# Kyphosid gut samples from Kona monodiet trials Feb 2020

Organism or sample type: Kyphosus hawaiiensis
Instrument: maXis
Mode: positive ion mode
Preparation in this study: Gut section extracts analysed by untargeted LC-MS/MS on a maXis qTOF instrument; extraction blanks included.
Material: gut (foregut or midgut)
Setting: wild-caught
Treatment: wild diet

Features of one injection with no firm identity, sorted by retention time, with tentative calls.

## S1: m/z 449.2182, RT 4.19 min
86.0973,0.346[C5H12N+] 102.0549,0.135[C4H8NO2+] 120.0817,0.366[C8H10N+] 129.1012,0.135 130.0657,0.903[C9H8N+] 146.0600,0.232[C9H8NO+] 158.0603,0.177[C10H8NO+] 159.0925,0.222[C10H11N2+] 160.0760,0.394[C10H10NO+] 170.0595,0.479 188.0714,0.696[C11H10NO2+] 197.1298,0.207[C10H17N2O2+] 201.1240,0.129[C9H17N2O3+] 215.1382,0.333 231.0753,0.587 233.0912,0.290 261.0861,1.000 262.0909,0.161
-> Tentative composition C25H29N4O4+.
Structure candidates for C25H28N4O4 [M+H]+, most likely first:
- C[N+](C)(C)C(Cc1c[nH]c2c(O)cccc12)C(=O)NC(Cc1c[nH]c2ccccc12)C(=O)[O-], p=0.16
- C[N+](C)(C)C(Cc1c[nH]c2c(O)cccc12)C(=O)NC(Cc1cc2ccccc2[nH]1)C(=O)[O-], p=0.06
- other, p=0.78

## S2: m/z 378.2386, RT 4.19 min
86.0978,0.224 110.0719,0.037 120.0812,0.391[C8H10N+] 132.0800,0.023 133.0894,0.060 148.1122,1.000[C10H14N+] 149.1149,0.038 159.0921,0.026 166.0866,0.043[C9H12NO2+] 172.1162,0.039 183.1488,0.039 185.1646,0.144[C10H21N2O+] 188.0698,0.038 201.0843,0.023 217.1357,0.071 229.1546,0.260[C11H21N2O3+] 230.1575,0.029 233.1631,0.025
-> Tentatively Val-Ile-Phe, CCC(C)C(NC(=O)C(N)C(C)C)C(=O)NC(Cc1ccccc1)C(=O)O or a related isomer (C20H31N3O4, [M+H]+). Likely class: Polypeptides. A better scan would help confirm this.
Structure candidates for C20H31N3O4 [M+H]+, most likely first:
- Val-Leu-Phe, CC(C)CC(NC(=O)C(N)C(C)C)C(=O)NC(Cc1ccccc1)C(=O)O, p=0.15
- Val-Ile-Phe, CCC(C)C(NC(=O)C(N)C(C)C)C(=O)NC(Cc1ccccc1)C(=O)O, p=0.06
- other, p=0.79

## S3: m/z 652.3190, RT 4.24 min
86.0972,0.182[C5H12N+] 120.0810,0.161[C8H10N+] 136.0751,0.148[C8H10NO+] 155.0817,0.107[C7H11N2O2+] 159.0919,0.111[C10H11N2+] 183.1480,0.103 197.1272,0.221[C8H15N5O+•] 201.1235,0.098[C9H17N2O3+] 215.1375,0.172 243.1336,0.544 251.1026,1.000[C12H15N2O4+] 252.1068,0.159 263.1408,0.189 279.0975,0.630[C13H15N2O5+] 280.0993,0.134 389.1839,0.089[C19H25N4O5+] 392.1775,0.165[C14H26N5O8+] 407.1924,0.333
-> Ion C30H46N5O11+, likely [M+H]+ of C30H45N5O11; structure open.
Structure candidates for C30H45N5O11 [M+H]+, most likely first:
- CCC(C)C(NC(=O)C(Cc1ccc(O)cc1)NC(=O)C(CC(=O)O)NC(=O)C(NC(=O)C(N)CCC(=O)O)C(C)CC)C(=O)O (in silico), p=0.06
- CC(C)CC(NC(=O)C(NC(=O)C(N)CCC(=O)O)C(C)C)C(=O)NC(Cc1ccccc1)C(O)C(=O)NC(CC(=O)O)C(=O)O, p=0.05
- CCC(C)C(N)C(=O)NC(CC(=O)O)C(=O)NC(Cc1ccc(O)cc1)C(=O)NC(CCC(=O)O)C(=O)NC(CC(C)C)C(=O)O (in silico), p=0.03
- other, p=0.86

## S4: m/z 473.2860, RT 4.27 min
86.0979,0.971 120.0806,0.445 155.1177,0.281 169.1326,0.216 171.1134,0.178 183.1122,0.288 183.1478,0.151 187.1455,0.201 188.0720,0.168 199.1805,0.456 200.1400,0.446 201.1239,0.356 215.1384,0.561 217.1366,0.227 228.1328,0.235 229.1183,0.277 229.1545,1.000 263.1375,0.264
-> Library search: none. Formula: undetermined. Low-mass fragments fit 171.1134 C8H15N2O2+, 120.0806 C8H10N+. Possible markers: 120.0806 (phenylalanine immonium).

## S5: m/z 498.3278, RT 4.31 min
86.0971,0.233[C5H12N+] 110.0718,0.127[C5H8N3+] 120.0815,0.171[C8H10N+] 129.1030,0.087[C6H13N2O+] 136.0771,0.083 143.1195,0.279 159.0916,0.064[C10H11N2+] 171.1128,0.198[C8H15N2O2+] 173.0932,0.056[C7H13N2O3+] 183.1134,0.055[C9H15N2O2+] 183.1493,0.102[C10H19N2O+] 185.1641,0.079 187.1074,0.096[C8H15N2O3+] 201.1241,0.067[C9H17N2O3+] 215.1382,0.148 229.1546,1.000[C11H21N2O3+] 230.1586,0.165 270.1775,0.074[C8H24N5O5+]
-> Ion C24H44N5O6+, likely [M+H]+ of C24H43N5O6; structure open. A better scan would help confirm this.

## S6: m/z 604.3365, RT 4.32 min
86.0979,0.406 104.0537,0.246[C4H10NS+] 120.0813,0.170[C8H10N+] 185.1648,0.943[C10H21N2O+] 188.0727,0.200 197.1279,0.131[C8H15N5O+•] 201.1228,0.213 213.1595,1.000[C11H21N2O2+] 214.1628,0.193 215.1396,0.347[C10H19N2O3+] 229.1540,0.226 233.0954,0.336 243.1344,0.651[C11H19N2O4+] 261.0903,0.589 261.1447,0.175[C11H21N2O5+] 263.1389,0.166[C14H19N2O3+] 342.2027,0.169[C16H28N3O5+] 392.1870,0.296
-> Ion C27H50N5O8S+, likely [M+H]+ of C27H49N5O8S; structure open.

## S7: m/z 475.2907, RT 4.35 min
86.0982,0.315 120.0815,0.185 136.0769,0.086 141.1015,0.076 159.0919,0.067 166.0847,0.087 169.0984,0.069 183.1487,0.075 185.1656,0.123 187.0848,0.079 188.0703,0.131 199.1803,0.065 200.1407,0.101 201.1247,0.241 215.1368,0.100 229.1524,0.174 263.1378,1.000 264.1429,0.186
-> Ion C25H39N4O5+, likely [M+H]+ of C25H38N4O5; structure open.

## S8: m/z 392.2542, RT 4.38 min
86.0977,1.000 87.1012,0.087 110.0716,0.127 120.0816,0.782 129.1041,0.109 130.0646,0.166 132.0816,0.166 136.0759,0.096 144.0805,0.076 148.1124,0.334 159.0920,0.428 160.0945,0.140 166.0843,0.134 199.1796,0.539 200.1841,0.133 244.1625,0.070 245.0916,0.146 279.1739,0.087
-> Ion C21H34N3O4+, likely [M+H]+ of C21H33N3O4; structure open.

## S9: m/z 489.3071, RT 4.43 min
86.0977,0.164 116.0702,0.067[C5H10NO2+] 120.0816,0.289[C8H10N+] 159.0922,0.038 183.1491,0.042[C10H19N2O+] 187.1106,0.049 187.1445,0.049[C9H19N2O2+] 199.1799,0.167 215.1393,0.047[C10H19N2O3+] 227.1755,0.112[C12H23N2O2+] 229.1550,1.000[C11H21N2O3+] 230.1587,0.127 233.1642,0.115 234.1672,0.038 263.1385,0.170 406.2600,0.129[C23H36NO5+ (C3H5N3 lost)] 407.2675,0.035 409.2545,0.076
-> Ion C26H41N4O5+, likely [M+H]+ of C26H40N4O5; structure open. A better scan would help confirm this.

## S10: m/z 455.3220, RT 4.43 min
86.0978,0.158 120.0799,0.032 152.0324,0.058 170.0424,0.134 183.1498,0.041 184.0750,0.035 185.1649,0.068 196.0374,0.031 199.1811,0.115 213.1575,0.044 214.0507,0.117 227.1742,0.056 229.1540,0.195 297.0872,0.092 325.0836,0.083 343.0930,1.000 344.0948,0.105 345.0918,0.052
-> Composition C23H43N4O5+; not identified further. A better scan would help confirm this. Some main peaks are unassigned, so the spectrum may be mixed.

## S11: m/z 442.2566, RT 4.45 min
86.0977,0.073 104.1076,0.248[C5H14NO+] 124.9999,0.085[C2H6O4P+] 184.0732,1.000[C5H15NO4P+] 185.0757,0.073 259.1899,0.026 424.2462,0.032 442.2555,0.112[precursor]
-> A weak lead: LPC 11:0;O, C19H40NO8P, [M+H]+.

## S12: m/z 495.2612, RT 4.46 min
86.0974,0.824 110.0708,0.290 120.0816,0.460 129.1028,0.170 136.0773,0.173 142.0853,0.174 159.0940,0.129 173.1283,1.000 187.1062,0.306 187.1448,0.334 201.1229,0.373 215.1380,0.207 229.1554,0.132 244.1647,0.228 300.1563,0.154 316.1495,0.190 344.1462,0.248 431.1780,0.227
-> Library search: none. Formula: undetermined. Low-mass fragments fit 129.1028 C6H13N2O+, 120.0816 C8H10N+. Possible markers: 120.0816 (phenylalanine immonium).

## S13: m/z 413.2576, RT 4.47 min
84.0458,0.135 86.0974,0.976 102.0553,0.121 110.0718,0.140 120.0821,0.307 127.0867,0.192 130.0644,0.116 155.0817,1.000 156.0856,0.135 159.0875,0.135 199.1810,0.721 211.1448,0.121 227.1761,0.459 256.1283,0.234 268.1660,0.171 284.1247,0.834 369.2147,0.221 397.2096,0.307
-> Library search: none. Formula: undetermined. Low-mass fragments fit 155.0817 C7H11N2O2+, 127.0867 C6H11N2O+, 110.0718 C5H8N3+, 102.0553 C4H8NO2+.

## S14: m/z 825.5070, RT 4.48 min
155.0817,0.051[C7H11N2O2+] 199.1806,0.066[C11H23N2O+] 227.1756,0.148[C12H23N2O2+] 284.1241,0.346[C12H18N3O5+] 285.1282,0.048 369.2125,0.092[C16H33O9+] 397.2090,0.278 398.2115,0.063 468.2447,0.039 486.2556,1.000 487.2589,0.245 488.2601,0.044 510.2903,0.050 599.3393,0.158 600.3415,0.043 623.3752,0.075 736.4601,0.048[C36H62N7O9+ (C3H7NO2 lost)] 825.5065,0.168[precursor]
-> Tentative composition C39H69N8O11+.

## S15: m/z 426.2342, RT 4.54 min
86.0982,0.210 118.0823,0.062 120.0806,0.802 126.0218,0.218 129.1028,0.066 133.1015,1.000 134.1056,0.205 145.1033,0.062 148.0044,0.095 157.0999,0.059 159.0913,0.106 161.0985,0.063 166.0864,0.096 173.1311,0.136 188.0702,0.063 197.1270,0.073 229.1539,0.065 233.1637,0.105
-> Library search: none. Formula: undetermined. Low-mass fragments fit 133.1015 C10H13+, 129.1028 C6H13N2O+, 120.0806 C8H10N+. Possible markers: 120.0806 (phenylalanine immonium).

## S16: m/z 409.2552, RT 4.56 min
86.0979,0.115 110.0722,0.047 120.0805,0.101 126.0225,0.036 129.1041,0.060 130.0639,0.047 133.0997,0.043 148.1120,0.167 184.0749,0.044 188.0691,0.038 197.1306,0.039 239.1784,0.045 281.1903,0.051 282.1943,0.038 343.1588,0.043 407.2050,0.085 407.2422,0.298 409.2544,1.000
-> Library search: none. Formula: undetermined. Low-mass fragments fit 148.1120 C10H14N+, 120.0805 C8H10N+. Possible markers: 120.0805 (phenylalanine immonium).

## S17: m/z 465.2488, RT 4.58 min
86.0979,0.351 104.1088,0.117 110.0712,0.079[C5H8N3+] 120.0813,1.000[C8H10N+] 121.0844,0.099 144.0792,0.084 156.0765,0.125[C6H10N3O2+] 159.0915,0.294[C10H11N2+] 184.0722,0.082[C7H10N3O3+] 188.0704,0.379[C11H10NO2+] 189.0738,0.109 205.0994,0.115 233.1640,0.260 245.1282,0.081[C14H17N2O2+] 261.1585,0.073 403.1445,0.122 462.2544,0.085 465.2423,0.088
-> Ion C26H33N4O4+, likely [M+H]+ of C26H32N4O4; structure open.
Structure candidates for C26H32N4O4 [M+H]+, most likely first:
- CC(C)CC(N)C(=O)NC(Cc1ccccc1)C(=O)NC(Cc1c[nH]c2ccccc12)C(=O)O, p=0.24
- CC(C)CC(NC(=O)C(N)Cc1ccccc1)C(=O)NC(Cc1c[nH]c2ccccc12)C(=O)O, p=0.14
- CCC(C)C(NC(=O)C(N)Cc1ccccc1)C(=O)NC(Cc1c[nH]c2ccccc12)C(=O)O, p=0.03
- other, p=0.59

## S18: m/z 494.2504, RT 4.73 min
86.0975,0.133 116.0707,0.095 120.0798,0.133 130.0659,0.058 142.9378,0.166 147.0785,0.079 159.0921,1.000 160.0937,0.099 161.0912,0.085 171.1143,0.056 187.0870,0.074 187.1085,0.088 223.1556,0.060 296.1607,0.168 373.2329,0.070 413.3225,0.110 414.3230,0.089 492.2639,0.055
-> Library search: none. Formula: undetermined. Low-mass fragments fit 159.0921 C10H11N2+, 130.0659 C9H8N+, 116.0707 C5H10NO2+. Possible markers: 159.0921 (tryptophan immonium).

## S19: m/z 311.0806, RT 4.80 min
92.0506,0.138[C6H6N+ from *c1ccc(N)cc1] 108.0451,0.392[C6H6NO+] 109.0486,0.021 127.0504,0.031 141.0534,0.041 154.0612,0.118[C6H8N3O2+ from *Nc1cc(OC)nc(OC)n1] 155.0686,0.063 156.0113,0.376[C6H6NO2S+ from *S(=O)(=O)c1ccc(N)cc1] 156.0768,1.000[C6H10N3O2+ from *Nc1cc(OC)nc(OC)n1] 157.0145,0.024 157.0797,0.064 173.0583,0.089 218.0227,0.088[C6H8N3O4S+ from *S(=O)(=O)Nc1cc(OC)nc(OC)n1] 230.0797,0.039 245.1025,0.109 311.0802,0.177[precursor]
-> [M+H]+ of C12H14N4O4S, probably Sulfadimethoxine, COc1cc(NS(=O)(=O)c2ccc(N)cc2)nc(OC)n1. Likely class: Benzene and substituted derivatives.
Structure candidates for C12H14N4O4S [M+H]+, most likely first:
- Sulfadimethoxine, COc1cc(NS(=O)(=O)c2ccc(N)cc2)nc(OC)n1, p=0.79
- sulphamoprine, COc1cc(OC)nc(NS(=O)(=O)c2ccc(N)cc2)n1, p=0.09
- Sulfadoxine, COc1ncnc(NS(=O)(=O)c2ccc(N)cc2)c1OC, p=0.05
- other, p=0.07

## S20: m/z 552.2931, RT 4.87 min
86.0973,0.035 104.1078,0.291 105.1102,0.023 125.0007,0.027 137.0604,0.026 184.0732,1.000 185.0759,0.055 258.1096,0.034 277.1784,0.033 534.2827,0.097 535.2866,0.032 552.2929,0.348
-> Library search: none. Candidate ion formulas, none certain: C30H43NNaO7+ 0.78. If right, neutral C30H43NO7, [M+Na]+. Assuming C30H43NNaO7+: fragments: 534.2827 C30H41NNaO6+, 184.0732 C10H11NNaO+, 104.1078 C5H14NO+.

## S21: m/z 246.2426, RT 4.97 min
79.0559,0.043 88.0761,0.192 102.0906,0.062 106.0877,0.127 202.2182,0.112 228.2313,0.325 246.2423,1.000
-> Composition C14H32NO2+; not identified further. A better scan would help confirm this.

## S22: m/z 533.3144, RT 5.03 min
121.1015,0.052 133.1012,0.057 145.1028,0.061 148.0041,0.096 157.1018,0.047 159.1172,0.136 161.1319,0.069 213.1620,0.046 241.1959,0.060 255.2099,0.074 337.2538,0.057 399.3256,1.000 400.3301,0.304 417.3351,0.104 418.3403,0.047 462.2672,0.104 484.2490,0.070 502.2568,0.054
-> Composition C27H49O8S+; not identified further.

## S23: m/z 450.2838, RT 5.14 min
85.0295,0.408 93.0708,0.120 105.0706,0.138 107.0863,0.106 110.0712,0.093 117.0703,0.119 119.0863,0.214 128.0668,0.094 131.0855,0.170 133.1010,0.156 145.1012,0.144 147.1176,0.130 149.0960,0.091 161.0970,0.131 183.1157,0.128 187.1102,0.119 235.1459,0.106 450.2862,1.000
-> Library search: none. Formula: undetermined. Low-mass fragments fit 149.0960 C10H13O+, 147.1176 C11H15+, 145.1012 C11H13+, 133.1010 C10H13+, 131.0855 C10H11+, 119.0863 C9H11+, 117.0703 C9H9+, 110.0712 C5H8N3+, 107.0863 C8H11+, 105.0706 C8H9+. Possible markers: 110.0712 (histidine immonium).

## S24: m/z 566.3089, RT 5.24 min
86.0978,0.046 104.1078,0.286[C5H14NO+] 125.0004,0.036 137.0603,0.021 184.0734,1.000[C5H15NO4P+] 185.0765,0.073 258.1107,0.029 277.1799,0.025 534.2822,0.050[C25H45NO9P+ (CH4O lost)] 548.2980,0.043[C26H47NO9P+ (H2O lost)] 566.3077,0.299[precursor]
-> Tentative composition C26H49NO10P+.

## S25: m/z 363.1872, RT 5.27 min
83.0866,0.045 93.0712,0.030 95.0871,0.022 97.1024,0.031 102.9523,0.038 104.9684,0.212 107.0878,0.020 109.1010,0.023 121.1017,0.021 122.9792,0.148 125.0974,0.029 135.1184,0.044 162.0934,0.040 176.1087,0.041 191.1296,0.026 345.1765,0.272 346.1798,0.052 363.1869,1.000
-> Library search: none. Formula: undetermined. Precursor loses H2O to 345.1765. Low-mass fragments fit 121.1017 C9H13+, 109.1010 C8H13+.
